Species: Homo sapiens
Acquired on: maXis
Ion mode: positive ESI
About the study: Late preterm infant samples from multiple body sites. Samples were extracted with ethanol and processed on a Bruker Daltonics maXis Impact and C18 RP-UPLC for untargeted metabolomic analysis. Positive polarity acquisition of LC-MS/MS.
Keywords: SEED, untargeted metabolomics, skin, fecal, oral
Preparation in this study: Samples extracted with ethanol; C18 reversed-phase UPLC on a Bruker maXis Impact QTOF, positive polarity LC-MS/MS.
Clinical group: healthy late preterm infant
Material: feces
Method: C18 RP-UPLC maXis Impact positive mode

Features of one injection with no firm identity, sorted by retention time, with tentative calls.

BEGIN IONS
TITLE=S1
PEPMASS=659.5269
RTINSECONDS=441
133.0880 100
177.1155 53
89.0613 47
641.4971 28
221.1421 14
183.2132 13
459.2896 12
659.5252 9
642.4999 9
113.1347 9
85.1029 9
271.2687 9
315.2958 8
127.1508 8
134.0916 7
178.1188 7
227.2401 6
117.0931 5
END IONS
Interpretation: Ion formula probably C39H72NaO6+. This spectrum alone may not be enough to confirm it. Some main peaks are unassigned, so the spectrum may be mixed.

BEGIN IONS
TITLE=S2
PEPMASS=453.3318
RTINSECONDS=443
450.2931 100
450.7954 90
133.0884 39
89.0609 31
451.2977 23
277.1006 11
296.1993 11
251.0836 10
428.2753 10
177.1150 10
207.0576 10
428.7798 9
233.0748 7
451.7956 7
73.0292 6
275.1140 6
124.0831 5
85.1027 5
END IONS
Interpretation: Low-mass fragments fit 89.0609 C4H9O2+, 85.1027 C6H13+, 73.0292 C3H5O2+.

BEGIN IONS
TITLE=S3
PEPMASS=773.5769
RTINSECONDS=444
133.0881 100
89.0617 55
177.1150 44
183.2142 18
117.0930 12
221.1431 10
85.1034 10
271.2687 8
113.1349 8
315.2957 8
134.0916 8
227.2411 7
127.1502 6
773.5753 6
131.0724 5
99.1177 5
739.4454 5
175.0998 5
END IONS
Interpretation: Low-mass fragments fit 99.1177 C7H15+.

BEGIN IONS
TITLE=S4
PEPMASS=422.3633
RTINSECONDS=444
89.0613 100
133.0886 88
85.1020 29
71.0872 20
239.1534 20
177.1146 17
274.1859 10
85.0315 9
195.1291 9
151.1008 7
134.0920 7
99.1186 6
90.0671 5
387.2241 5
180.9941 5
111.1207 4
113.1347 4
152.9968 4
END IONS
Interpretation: Low-mass fragments fit 89.0613 C4H9O2+, 85.1020 C6H13+.

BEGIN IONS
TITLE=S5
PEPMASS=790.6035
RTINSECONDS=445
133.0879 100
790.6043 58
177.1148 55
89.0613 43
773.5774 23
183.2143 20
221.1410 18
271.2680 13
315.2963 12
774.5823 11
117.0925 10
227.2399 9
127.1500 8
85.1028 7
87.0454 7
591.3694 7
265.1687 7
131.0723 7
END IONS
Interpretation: Mass differences fit NH3 to 773.5774. Low-mass fragments fit 117.0925 C6H13O2+, 89.0613 C4H9O2+, 87.0454 C4H7O2+, 85.1028 C6H13+.

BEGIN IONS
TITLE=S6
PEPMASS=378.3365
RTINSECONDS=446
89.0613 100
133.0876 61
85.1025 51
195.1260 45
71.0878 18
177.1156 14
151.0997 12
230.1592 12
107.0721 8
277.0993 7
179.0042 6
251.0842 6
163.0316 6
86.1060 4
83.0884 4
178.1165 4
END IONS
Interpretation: Low-mass fragments fit 89.0613 C4H9O2+, 85.1025 C6H13+.

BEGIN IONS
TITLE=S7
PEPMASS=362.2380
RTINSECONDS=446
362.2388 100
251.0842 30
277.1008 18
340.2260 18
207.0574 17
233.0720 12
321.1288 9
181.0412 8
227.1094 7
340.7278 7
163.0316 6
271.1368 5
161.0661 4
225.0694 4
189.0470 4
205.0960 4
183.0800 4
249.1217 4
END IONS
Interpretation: Likely calcium adduct ion: CaC17H39N2OCl+.

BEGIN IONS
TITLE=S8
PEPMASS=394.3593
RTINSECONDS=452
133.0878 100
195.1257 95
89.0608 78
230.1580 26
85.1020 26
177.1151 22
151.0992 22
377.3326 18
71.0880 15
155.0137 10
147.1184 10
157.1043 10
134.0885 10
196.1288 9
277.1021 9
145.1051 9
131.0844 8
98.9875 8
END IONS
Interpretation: Mass differences fit NH3 to 377.3326. Low-mass fragments fit 89.0608 C4H9O2+, 85.1020 C6H13+.

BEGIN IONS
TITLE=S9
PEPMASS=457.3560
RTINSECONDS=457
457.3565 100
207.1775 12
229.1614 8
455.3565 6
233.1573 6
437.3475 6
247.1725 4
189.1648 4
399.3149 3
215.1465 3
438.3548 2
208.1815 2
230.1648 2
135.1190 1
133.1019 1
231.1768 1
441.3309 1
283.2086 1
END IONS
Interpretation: Mass differences fit HF to 437.3475. Low-mass fragments fit 133.1019 C10H13+.

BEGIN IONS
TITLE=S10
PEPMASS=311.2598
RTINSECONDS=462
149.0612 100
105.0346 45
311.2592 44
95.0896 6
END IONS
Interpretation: Ion formula probably C19H35O3+. Another ion of the same compound would help confirm this.

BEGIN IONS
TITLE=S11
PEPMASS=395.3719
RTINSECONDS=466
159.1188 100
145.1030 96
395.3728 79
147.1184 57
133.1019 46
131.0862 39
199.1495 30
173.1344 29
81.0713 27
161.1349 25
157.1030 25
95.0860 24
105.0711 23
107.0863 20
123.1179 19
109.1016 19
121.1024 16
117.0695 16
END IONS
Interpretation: Low-mass fragments fit 133.1019 C10H13+, 131.0862 C10H11+, 123.1179 C9H15+, 121.1024 C9H13+, 109.1016 C8H13+, 107.0863 C8H11+, 95.0860 C7H11+, 81.0713 C6H9+.

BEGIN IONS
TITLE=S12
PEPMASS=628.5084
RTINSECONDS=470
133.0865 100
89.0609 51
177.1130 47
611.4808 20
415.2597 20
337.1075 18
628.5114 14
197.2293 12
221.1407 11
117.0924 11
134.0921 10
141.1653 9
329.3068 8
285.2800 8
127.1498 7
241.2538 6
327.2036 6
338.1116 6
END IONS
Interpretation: Mass differences fit NH3 to 611.4808. Low-mass fragments fit 141.1653 C10H21+, 117.0924 C6H13O2+, 89.0609 C4H9O2+.

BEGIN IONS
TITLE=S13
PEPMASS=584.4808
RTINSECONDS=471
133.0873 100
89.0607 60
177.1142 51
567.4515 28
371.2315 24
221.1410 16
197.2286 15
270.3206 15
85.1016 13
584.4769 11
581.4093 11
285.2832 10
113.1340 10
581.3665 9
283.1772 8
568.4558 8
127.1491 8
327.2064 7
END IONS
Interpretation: Mass differences fit NH3 to 567.4515. Low-mass fragments fit 127.1491 C9H19+, 113.1340 C8H17+, 89.0607 C4H9O2+, 85.1016 C6H13+.

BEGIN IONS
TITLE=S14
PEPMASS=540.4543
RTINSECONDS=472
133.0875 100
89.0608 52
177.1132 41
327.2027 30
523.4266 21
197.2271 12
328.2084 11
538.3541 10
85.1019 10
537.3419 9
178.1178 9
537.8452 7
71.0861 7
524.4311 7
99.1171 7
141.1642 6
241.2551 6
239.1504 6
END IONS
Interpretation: Mass differences fit NH3 to 523.4266. Low-mass fragments fit 141.1642 C10H21+, 99.1171 C7H15+, 89.0608 C4H9O2+, 85.1019 C6H13+, 71.0861 C5H11+.

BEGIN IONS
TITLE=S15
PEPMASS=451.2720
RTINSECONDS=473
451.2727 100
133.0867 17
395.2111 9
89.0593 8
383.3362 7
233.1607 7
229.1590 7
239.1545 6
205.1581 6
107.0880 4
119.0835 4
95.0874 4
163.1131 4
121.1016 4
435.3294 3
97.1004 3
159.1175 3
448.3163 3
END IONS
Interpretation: Mass differences fit C4H8 to 395.2111. Low-mass fragments fit 159.1175 C12H15+, 121.1016 C9H13+, 97.1004 C7H13+, 89.0593 C4H9O2+.
